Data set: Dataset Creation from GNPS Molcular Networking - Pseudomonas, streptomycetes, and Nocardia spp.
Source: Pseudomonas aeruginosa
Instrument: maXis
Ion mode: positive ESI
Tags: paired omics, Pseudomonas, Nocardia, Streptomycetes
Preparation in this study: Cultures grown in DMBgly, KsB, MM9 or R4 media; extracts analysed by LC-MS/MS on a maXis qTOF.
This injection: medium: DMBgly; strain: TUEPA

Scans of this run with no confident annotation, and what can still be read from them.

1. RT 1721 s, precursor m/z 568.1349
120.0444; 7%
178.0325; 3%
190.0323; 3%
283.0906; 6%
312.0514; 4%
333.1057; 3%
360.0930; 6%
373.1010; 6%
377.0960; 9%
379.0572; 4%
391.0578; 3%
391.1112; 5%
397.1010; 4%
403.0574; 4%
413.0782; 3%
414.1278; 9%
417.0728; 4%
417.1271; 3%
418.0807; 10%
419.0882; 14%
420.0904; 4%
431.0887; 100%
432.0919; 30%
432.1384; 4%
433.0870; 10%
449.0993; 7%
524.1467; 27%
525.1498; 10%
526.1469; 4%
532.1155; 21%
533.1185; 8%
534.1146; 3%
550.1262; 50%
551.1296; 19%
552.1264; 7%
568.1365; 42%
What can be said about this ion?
Tentative composition C31H26N3O4S2+. Confidence 0.61.
Peaks:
  120.0444 C7H6NO+
  283.0906 C16H15N2OS+
  397.1010 C24H17N2O2S+ loss of C7H9NO2S
  414.1278 C24H20N3O2S+ loss of C7H6O2S
  418.0807 C23H18N2O2S2+•
  419.0882 C23H19N2O2S2+ loss of C8H7NO2
  431.0887 C24H19N2O2S2+ loss of C7H7NO2
  433.0870 C26H15N3O2S+•
  449.0993 C24H21N2O3S2+ loss of C7H5NO
  524.1467 C30H26N3O2S2+ loss of CO2
  532.1155 C31H22N3O2S2+ loss of 2 H2O
  550.1262 C31H24N3O3S2+ loss of H2O
  568.1365 C31H26N3O4S2+ precursor

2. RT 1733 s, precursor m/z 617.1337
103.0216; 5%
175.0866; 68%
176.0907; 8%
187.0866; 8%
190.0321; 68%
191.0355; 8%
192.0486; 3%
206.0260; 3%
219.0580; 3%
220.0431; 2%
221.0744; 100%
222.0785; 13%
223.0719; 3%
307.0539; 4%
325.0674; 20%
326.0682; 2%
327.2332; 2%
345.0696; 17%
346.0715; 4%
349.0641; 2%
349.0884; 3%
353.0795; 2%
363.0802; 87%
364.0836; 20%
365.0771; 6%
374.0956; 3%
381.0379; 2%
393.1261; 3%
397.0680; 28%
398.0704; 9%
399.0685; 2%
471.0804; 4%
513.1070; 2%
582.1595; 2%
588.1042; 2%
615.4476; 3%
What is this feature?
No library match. Formula: undetermined.

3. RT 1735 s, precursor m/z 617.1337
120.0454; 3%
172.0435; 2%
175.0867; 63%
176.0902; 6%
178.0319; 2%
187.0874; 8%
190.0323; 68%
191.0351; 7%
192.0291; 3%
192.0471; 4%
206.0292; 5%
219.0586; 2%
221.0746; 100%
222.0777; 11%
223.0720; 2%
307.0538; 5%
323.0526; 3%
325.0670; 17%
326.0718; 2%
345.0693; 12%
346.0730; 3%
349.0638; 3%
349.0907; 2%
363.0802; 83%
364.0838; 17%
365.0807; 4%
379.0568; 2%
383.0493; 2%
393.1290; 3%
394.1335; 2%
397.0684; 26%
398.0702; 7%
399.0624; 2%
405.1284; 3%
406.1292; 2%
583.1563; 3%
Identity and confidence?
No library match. Formula: undetermined.

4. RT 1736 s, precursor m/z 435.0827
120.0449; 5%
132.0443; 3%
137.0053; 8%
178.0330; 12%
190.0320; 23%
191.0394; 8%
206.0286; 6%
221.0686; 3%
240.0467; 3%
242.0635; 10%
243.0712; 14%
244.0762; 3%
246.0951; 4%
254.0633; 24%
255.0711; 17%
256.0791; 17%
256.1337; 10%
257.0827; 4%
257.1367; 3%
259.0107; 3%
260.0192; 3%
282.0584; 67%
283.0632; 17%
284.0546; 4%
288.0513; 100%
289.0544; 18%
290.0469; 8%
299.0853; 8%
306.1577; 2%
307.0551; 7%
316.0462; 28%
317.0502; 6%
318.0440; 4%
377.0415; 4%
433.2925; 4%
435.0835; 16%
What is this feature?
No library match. Ranked ion formulas (unconfirmed): C17H20N2NaO8S+ (97% of fragment height).

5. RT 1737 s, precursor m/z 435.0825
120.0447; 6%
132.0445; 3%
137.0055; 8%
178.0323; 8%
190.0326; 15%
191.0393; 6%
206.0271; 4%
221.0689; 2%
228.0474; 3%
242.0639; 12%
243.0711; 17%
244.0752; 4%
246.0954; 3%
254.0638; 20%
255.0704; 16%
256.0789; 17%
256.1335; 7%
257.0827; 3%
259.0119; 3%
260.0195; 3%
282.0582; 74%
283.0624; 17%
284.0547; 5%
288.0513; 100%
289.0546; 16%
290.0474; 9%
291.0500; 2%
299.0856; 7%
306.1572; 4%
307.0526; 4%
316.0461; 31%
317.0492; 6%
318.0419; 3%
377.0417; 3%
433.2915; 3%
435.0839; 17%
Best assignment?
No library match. Ranked ion formulas (unconfirmed): C17H20N2NaO8S+ (97% of fragment height).

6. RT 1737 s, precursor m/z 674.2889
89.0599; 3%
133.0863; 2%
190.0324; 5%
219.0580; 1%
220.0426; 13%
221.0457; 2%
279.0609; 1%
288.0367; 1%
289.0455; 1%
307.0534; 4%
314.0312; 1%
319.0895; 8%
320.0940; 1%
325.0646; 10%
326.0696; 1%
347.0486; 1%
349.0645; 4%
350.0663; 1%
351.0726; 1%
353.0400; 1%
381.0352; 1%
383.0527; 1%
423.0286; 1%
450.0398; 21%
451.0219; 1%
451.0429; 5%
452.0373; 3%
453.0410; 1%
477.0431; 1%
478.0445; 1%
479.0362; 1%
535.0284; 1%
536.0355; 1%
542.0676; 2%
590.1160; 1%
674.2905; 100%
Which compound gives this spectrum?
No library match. Formula: undetermined. Low-mass fragments fit 133.0863 C6H13O3+, 89.0599 C4H9O2+.

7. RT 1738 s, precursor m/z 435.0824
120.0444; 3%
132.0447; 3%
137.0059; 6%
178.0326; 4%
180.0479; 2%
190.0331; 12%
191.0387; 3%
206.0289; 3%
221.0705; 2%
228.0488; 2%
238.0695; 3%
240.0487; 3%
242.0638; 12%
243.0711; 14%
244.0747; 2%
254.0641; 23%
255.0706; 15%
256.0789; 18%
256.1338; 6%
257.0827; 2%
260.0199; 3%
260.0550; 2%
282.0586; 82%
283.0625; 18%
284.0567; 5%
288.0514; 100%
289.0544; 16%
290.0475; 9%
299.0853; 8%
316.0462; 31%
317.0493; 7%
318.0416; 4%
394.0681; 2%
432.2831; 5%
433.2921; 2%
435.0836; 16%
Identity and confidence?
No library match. Ranked ion formulas (unconfirmed): C17H20N2NaO8S+ (92% of fragment height).

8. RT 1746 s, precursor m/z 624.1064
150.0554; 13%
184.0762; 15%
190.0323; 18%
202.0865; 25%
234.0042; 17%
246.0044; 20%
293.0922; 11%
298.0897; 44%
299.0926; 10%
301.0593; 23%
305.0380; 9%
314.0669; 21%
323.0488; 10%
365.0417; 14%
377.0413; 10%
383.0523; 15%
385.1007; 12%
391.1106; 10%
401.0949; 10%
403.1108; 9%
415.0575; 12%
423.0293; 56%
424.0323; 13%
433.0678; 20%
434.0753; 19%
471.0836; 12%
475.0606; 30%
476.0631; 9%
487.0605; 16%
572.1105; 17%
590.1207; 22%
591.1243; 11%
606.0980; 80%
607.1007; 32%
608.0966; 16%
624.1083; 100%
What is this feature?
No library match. Formula: undetermined. Neutral losses: H2O to 606.0980, H2S to 590.1207.

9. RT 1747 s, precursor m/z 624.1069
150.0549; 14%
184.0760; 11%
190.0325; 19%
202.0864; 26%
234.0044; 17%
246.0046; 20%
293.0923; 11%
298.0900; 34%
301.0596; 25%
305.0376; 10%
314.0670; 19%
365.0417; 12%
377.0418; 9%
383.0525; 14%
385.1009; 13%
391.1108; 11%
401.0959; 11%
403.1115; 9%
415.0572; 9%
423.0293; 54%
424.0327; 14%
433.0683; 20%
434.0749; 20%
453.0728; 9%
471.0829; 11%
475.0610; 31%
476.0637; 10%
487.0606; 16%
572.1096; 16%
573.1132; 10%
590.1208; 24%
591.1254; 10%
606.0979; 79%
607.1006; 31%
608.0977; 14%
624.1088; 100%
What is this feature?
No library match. Formula: undetermined. Neutral losses: H2O to 606.0979, H2S to 590.1208.

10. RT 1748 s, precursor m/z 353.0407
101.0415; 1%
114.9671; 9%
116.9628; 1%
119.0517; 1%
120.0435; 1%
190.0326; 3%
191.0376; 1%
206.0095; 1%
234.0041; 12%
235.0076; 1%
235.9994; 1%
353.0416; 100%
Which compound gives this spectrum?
Likely formula C18H12N2O2S2 ([M+H]+, ion C18H13N2O2S2+). Confidence 0.88.
Possible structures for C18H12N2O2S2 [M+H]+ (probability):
  0.21 Oc1ccccc1-c1nc(-c2csc(-c3ccccc3O)n2)cs1
  0.79 other
Peaks:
  114.9671 C4H3S2+
  206.0095 C10H8NS2+ loss of C8H5NO2
  234.0041 C11H8NOS2+ loss of C7H5NO
  353.0416 C18H13N2O2S2+ precursor

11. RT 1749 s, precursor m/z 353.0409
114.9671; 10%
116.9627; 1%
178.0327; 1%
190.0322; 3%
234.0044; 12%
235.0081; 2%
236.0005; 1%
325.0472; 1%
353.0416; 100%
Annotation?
Likely formula C18H12N2O2S2 ([M+H]+, ion C18H13N2O2S2+). Confidence 0.88.
Possible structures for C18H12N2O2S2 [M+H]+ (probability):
  0.21 Oc1ccccc1-c1nc(-c2csc(-c3ccccc3O)n2)cs1
  0.79 other
Peaks:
  114.9671 C4H3S2+
  178.0327 C9H8NOS+ loss of C9H5NOS
  234.0044 C11H8NOS2+ loss of C7H5NO
  325.0472 C17H13N2OS2+ loss of CO
  353.0416 C18H13N2O2S2+ precursor

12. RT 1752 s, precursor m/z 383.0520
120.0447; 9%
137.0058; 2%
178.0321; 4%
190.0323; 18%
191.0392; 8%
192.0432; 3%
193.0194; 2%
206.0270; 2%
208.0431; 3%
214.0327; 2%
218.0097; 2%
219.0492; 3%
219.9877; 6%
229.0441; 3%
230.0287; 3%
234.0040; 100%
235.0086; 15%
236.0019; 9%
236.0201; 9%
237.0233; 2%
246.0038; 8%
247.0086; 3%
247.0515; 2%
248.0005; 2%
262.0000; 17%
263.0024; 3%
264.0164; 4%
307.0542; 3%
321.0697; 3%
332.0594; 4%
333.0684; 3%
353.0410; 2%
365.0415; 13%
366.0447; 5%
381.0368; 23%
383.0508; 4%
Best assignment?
Likely formula C19H14N2O3S2 ([M+H]+, ion C19H15N2O3S2+). Confidence 0.89.
Peaks:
  120.0447 C7H6NO+
  178.0321 C9H8NOS+
  234.0040 C11H8NOS2+ loss of C8H7NO2
  236.0201 C11H10NOS2+ loss of C8H5NO2
  246.0038 C12H8NOS2+ loss of C7H7NO2
  262.0000 C12H8NO2S2+ loss of C7H7NO
  365.0415 C19H13N2O2S2+ loss of H2O
  383.0508 C19H15N2O3S2+ precursor

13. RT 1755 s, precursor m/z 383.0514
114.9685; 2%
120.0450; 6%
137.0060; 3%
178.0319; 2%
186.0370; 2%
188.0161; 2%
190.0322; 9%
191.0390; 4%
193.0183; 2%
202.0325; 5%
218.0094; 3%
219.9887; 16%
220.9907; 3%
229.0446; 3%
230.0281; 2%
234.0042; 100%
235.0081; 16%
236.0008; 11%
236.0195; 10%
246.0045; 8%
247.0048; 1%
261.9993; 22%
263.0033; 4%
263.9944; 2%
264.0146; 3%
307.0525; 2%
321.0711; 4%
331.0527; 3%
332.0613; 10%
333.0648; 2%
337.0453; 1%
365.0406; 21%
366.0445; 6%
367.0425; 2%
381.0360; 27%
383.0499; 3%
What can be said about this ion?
Likely formula C19H14N2O3S2 ([M+H]+, ion C19H15N2O3S2+). Confidence 0.90.
Peaks:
  120.0450 C7H6NO+
  202.0325 C11H8NOS+ loss of C8H7NO2S
  219.9887 C10H6NOS2+ loss of C9H9NO2
  234.0042 C11H8NOS2+ loss of C8H7NO2
  236.0195 C11H10NOS2+ loss of C8H5NO2
  246.0045 C12H8NOS2+ loss of C7H7NO2
  261.9993 C12H8NO2S2+ loss of C7H7NO
  365.0406 C19H13N2O2S2+ loss of H2O
  383.0499 C19H15N2O3S2+ precursor

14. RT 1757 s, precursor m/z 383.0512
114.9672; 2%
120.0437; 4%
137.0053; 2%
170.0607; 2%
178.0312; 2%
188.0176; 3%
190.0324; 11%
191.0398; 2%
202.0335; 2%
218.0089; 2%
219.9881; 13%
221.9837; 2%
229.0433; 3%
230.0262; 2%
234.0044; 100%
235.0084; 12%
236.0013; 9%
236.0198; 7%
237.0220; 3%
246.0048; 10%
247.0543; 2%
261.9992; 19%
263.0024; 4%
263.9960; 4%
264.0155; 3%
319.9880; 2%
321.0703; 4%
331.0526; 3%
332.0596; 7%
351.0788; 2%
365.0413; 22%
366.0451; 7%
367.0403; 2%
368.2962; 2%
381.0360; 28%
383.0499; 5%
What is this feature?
Likely formula C19H14N2O3S2 ([M+H]+, ion C19H15N2O3S2+). Confidence 0.90.
Peaks:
  120.0437 C7H6NO+
  219.9881 C10H6NOS2+ loss of C9H9NO2
  234.0044 C11H8NOS2+ loss of C8H7NO2
  236.0198 C11H10NOS2+ loss of C8H5NO2
  246.0048 C12H8NOS2+ loss of C7H7NO2
  261.9992 C12H8NO2S2+ loss of C7H7NO
  365.0413 C19H13N2O2S2+ loss of H2O
  383.0499 C19H15N2O3S2+ precursor

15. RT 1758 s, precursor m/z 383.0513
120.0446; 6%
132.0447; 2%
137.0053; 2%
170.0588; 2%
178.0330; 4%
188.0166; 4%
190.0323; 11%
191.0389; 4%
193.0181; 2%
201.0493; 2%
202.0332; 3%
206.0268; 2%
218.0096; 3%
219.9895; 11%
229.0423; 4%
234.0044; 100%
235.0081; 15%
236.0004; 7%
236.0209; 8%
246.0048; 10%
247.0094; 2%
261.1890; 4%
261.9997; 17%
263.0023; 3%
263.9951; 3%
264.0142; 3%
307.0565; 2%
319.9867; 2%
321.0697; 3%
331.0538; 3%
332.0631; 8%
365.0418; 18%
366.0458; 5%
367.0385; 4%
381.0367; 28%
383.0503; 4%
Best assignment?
Likely formula C19H14N2O3S2 ([M+H]+, ion C19H15N2O3S2+). Confidence 0.89.
Peaks:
  120.0446 C7H6NO+
  219.9895 C10H6NOS2+ loss of C9H9NO2
  234.0044 C11H8NOS2+ loss of C8H7NO2
  236.0209 C11H10NOS2+ loss of C8H5NO2
  246.0048 C12H8NOS2+ loss of C7H7NO2
  261.9997 C12H8NO2S2+ loss of C7H7NO
  365.0418 C19H13N2O2S2+ loss of H2O
  383.0503 C19H15N2O3S2+ precursor
